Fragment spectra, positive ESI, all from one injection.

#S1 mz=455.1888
DOMINANT: 229.0864 [C14H13O3+]; 455.1889 [C20H32NaO10+ (precursor)]
MAJOR: 369.1524
MINOR: 165.1274 [C11H17O+]; 185.0636; 209.1535 [C13H21O2+]; 230.0876; 370.1580
TRACE: 187.0386; 213.0524; 214.0619; 309.1355; 351.1415; 353.1489
-> C20H32NaO10+; most likely C20H32O10 as [M+Na]+. No structure assigned. Elutes at 185 s.

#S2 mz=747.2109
DOMINANT: 209.0816 [C11H13O4+]; 417.1555 [C22H25O8+]; 747.2137 [C33H40NaO18+ (precursor)]
MAJOR: 167.0706 [C9H11O3+]; 177.0552 [C10H9O3+]; 181.0499 [C9H9O4+]; 191.0715; 229.0876
MINOR: 149.0603 [C9H9O2+]; 232.0694 [C11H13NaO4+•]; 263.0923 [C14H15O5+]; 385.1263; 418.1626 [C22H26O8+•]; 733.3351
-> Tentative composition C33H40NaO18+. Elutes at 187 s.

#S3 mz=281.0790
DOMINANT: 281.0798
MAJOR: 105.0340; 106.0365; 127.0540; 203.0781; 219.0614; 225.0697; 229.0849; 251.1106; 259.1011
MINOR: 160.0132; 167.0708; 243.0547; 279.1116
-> Tentative composition C15H14NaO4+. This scan alone may not settle the call. Elutes at 188 s.

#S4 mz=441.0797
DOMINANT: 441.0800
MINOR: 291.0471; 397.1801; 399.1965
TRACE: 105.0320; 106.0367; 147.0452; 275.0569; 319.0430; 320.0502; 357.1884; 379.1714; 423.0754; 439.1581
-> Tentative composition C20H18NaO10+. Elutes at 191 s.

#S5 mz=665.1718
DOMINANT: 271.0605 [C15H11O5+]
MAJOR: 272.0637; 665.1719 [C30H33O17+ (precursor)]
TRACE: 153.0186; 177.0546; 273.0746; 355.1208
-> [M+H]+ of C30H32O17; a weak lead is Apigenin 7-(6''-malonylneohesperidoside), CC1OC(OC2C(Oc3cc(O)c4c(=O)cc(-c5ccc(O)cc5)oc4c3)OC(COC(=O)CC(=O)O)C(O)C2O)C(O)C(O)C1O or something close to it. Likely class: Flavonoids. Elutes at 192 s.
Structure candidates for C30H32O17 [M+H]+, most likely first: Apigenin 7-(6''-malonylneohesperidoside), CC1OC(OC2C(Oc3cc(O)c4c(=O)cc(-c5ccc(O)cc5)oc4c3)OC(COC(=O)CC(=O)O)C(O)C2O)C(O)C(O)C1O (0.29); not listed (0.71)

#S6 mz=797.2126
DOMINANT: 347.0760 [C17H15O8+]
MAJOR: 127.0384 [C6H7O3+]; 145.0490 [C6H9O4+]; 332.0532 [C16H12O8+•]; 348.0798
MINOR: 85.0284 [C4H5O2+]; 97.0286 [C5H5O2+]; 103.0384 [C4H7O3+]; 187.0617; 271.0815 [C12H15O7+]; 289.0927 [C12H17O8+]; 307.1028 [C12H19O9+]; 349.0788; 433.1339 [C18H25O12+]
-> C35H41O21+; most likely C35H40O21 as [M+H]+. No structure assigned. Elutes at 195 s.

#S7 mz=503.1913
DOMINANT: 177.0535 [C10H9O3+]; 259.0968 [C15H15O4+]
MAJOR: 145.0291 [C9H5O2+]; 155.0829; 223.1085; 229.0874; 243.1020 [C15H15O3+]; 260.0993; 397.1687; 415.1767 [C23H27O7+ loss of C3H4O3]; 425.1567; 443.1726; 459.2436; 503.1935 [C26H31O10+ (precursor)]
-> Tentative composition C26H31O10+. This scan alone may not settle the call. Elutes at 199 s.

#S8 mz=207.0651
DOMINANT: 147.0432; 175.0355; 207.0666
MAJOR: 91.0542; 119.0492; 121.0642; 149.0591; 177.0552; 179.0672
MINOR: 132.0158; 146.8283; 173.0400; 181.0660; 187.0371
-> Mass differences fit CH2O to 177.0552, C2H4O2 to 147.0432, C3H2O3 to 121.0642. Fragments with one fitting formula: 91.0542 C7H7+. Often a marker: 91.0542 (benzyl or tropylium); isomers are possible. Elutes at 199 s.

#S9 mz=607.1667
DOMINANT: 301.0711 [C16H13O6+]
MAJOR: 286.0467 [C15H10O6+•]; 302.0753; 607.1643 [C28H31O15+ (precursor)]
MINOR: 258.0540; 287.0495; 349.1447 [C22H21O4+]
TRACE: 145.0298; 259.0585; 341.1352; 357.1305
-> C28H31O15+; most likely C28H30O15 as [M+H]+. No structure assigned. This scan alone may not settle the call. Elutes at 201 s.

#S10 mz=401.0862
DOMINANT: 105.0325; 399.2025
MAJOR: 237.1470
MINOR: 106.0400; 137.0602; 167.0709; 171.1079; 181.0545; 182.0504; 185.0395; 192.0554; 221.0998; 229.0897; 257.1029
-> Fragments with one fitting formula: 167.0709 C9H11O3+, 137.0602 C8H9O2+, 106.0400 C5H4N3+. Elutes at 204 s.

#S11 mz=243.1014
DOMINANT: 189.0539 [C11H9O3+ loss of C4H6]; 243.1018 [C15H15O3+ (precursor)]
MAJOR: 131.0482 [C9H7O+]; 173.0586 [C11H9O2+ loss of C4H6O]; 187.0390 [C11H7O3+ loss of C4H8]
MINOR: 128.0617 [C10H8+•]; 157.0642 [C11H9O+ loss of C4H6O2]; 159.0448 [C10H7O2+ loss of C5H8O]; 161.0601 [C10H9O2+ loss of C5H6O]; 175.0413; 177.0571; 185.0578; 201.0584; 213.0557
-> Composition C15H15O3+; not identified further. Likely class: Coumarins and derivatives. This scan alone may not settle the call. Elutes at 210 s.

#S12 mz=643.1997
DOMINANT: 337.1108 [C11H22NaO10+]; 557.1627; 643.1995 [C30H36NaO14+ (precursor)]
MAJOR: 305.0820 [C19H13O4+]; 355.1153 [C18H20NaO6+]; 558.1666
MINOR: 137.0576 [C6H10NaO2+]; 177.0563; 201.0575; 229.0853 [C14H13O3+]; 325.1060 [C19H17O5+]; 338.1128; 356.1203; 517.1684
-> [M+Na]+ of C30H36O14; a weak lead is COc1cc(C2Oc3c(OC)cc(C=CC(=O)OCC4OC(OC(C)(C)C(=O)O)C(O)C(O)C4O)cc3C2CO)ccc1O or something close to it. Likely class: 2-arylbenzofuran flavonoids. Elutes at 210 s.
Structure candidates for C30H36O14 [M+Na]+, most likely first: COc1cc(C2Oc3c(OC)cc(C=CC(=O)OCC4OC(OC(C)(C)C(=O)O)C(O)C(O)C4O)cc3C2CO)ccc1O (0.58); not listed (0.42)

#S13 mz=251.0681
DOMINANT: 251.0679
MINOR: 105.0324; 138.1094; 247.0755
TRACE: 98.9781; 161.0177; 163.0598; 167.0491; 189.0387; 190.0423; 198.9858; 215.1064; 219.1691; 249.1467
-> Tentative composition C14H12NaO3+. Possibly formed in the source. Elutes at 210 s.

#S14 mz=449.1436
DOMINANT: 287.0909 [C16H15O5+]
MAJOR: 153.0195; 161.0602 [C10H9O2+]; 229.0860 [C14H13O3+]; 288.0912; 329.1015 [C18H17O6+]
MINOR: 85.0273 [C4H5O2+]; 165.0186 [C8H5O4+]; 177.0548 [C10H9O3+]; 231.0266; 289.0992; 325.0357; 431.1283; 440.1259
-> [M+H]+ of C22H24O10; a weak lead is Isosakuranin, COc1ccc(C2CC(=O)c3c(O)cc(OC4OC(CO)C(O)C(O)C4O)cc3O2)cc1 or something close to it. Likely class: Flavonoids. Elutes at 213 s.
Structure candidates for C22H24O10 [M+H]+, most likely first: Isosakuranin, COc1ccc(C2CC(=O)c3c(O)cc(OC4OC(CO)C(O)C(O)C4O)cc3O2)cc1 (0.19); COc1ccc(C2CC(=O)c3c(cc(O)cc3OC3OC(CO)C(O)C(O)C3O)O2)cc1 (0.03); not listed (0.78)

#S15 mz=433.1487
DOMINANT: 105.0337 [C7H5O+]
MAJOR: 297.0605 [C13H13O8+]; 383.0777
MINOR: 145.0309; 159.1173 [C12H15+]; 175.1474 [C13H19+]; 190.0547; 195.0321; 245.0439 [C13H9O5+]; 263.0623; 287.0897 [C16H15O5+]; 353.0990; 367.0139; 401.0862
-> Tentative composition C22H25O9+. Elutes at 214 s.

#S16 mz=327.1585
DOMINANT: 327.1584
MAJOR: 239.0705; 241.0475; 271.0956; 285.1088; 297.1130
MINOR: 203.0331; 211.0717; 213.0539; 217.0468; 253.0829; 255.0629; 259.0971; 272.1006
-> Composition C20H23O4+; not identified further. This scan alone may not settle the call. Elutes at 214 s.

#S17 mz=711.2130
DOMINANT: 405.1183 [C20H21O9+]
MAJOR: 375.0703 [C18H15O9+]; 406.1213
MINOR: 329.0645 [C17H13O7+]; 347.0773 [C17H15O8+]; 376.0749; 390.0970; 407.1238; 711.2106 [C32H39O18+ (precursor)]
TRACE: 151.0384; 314.0399; 332.0527; 357.0584; 372.0840
-> C32H39O18+; most likely C32H38O18 as [M+H]+. No structure assigned. Elutes at 216 s.

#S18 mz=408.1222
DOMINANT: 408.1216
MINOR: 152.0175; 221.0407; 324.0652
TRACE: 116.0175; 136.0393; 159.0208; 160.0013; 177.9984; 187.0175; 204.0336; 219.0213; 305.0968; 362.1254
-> No confident match or formula. Elutes at 216 s.

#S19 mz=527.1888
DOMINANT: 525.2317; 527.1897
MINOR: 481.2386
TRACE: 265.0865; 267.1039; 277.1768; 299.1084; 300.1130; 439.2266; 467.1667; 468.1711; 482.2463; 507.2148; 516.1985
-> Tentative composition C26H32NaO10+. Elutes at 216 s.

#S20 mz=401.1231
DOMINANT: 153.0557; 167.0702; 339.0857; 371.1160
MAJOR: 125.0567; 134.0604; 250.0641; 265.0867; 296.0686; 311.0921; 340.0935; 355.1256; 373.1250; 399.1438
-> Tentative composition C21H21O8+. Elutes at 219 s.

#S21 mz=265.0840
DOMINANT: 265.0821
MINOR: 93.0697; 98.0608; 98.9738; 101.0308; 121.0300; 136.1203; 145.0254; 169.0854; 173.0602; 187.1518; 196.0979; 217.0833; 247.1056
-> Tentative composition C15H14NaO3+. Another ion of the same compound would help confirm this. Elutes at 224 s.

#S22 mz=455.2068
DOMINANT: 229.0860 [C14H13O3+]
MAJOR: 455.2068 [C26H31O7+ (precursor)]
MINOR: 175.0398 [C10H7O3+]; 213.1429; 230.0867; 409.2011 [C25H29O5+ loss of CH2O2]
TRACE: 177.0567; 185.0564; 226.0991; 229.0296; 273.0747; 377.0824; 411.1989; 411.2250
-> Tentative composition C26H31O7+. Elutes at 225 s.

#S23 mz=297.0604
DOMINANT: 105.0332 [C7H5O+]
MAJOR: 297.0622 [C13H13O8+ (precursor)]
MINOR: 77.0379 [C6H5+]; 83.0116; 111.0056; 123.0486; 175.0385 [C10H7O3+]; 251.0638; 259.0945; 265.0506; 265.0872; 266.0855; 287.0739; 295.1562
-> Tentative composition C13H13O8+. Elutes at 225 s.

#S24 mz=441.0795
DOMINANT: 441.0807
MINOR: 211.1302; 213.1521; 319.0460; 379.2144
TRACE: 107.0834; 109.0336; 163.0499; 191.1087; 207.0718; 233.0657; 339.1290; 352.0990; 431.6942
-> Tentative composition C20H18NaO10+. This scan alone may not settle the call. Elutes at 226 s.

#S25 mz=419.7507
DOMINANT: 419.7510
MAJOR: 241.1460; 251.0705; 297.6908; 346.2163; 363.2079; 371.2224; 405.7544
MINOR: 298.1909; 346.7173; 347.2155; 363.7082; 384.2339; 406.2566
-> Unknown. Elutes at 234 s.

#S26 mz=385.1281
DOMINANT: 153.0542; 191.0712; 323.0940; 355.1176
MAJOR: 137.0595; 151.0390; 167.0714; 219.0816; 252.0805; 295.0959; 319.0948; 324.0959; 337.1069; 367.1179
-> Composition C21H21O7+; not identified further. Elutes at 236 s.

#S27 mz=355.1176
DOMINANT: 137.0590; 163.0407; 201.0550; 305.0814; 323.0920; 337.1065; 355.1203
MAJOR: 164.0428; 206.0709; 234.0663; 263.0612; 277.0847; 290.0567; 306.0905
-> Mass differences fit H2O to 337.1065, CH4O to 323.0920. Elutes at 237 s.

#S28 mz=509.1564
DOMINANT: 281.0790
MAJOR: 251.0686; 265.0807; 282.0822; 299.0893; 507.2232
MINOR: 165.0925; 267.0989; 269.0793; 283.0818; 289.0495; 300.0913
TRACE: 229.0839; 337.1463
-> Reads as metal adduct ion. Elutes at 237 s.

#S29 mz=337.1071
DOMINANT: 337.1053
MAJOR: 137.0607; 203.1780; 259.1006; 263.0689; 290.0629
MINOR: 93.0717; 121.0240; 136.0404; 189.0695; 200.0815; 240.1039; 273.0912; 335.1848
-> Tentative composition C20H17O5+. This scan alone may not settle the call. Elutes at 239 s.

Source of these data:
Species: Citrus sinensis
Mass spectrometer: maXis 4G
Preparation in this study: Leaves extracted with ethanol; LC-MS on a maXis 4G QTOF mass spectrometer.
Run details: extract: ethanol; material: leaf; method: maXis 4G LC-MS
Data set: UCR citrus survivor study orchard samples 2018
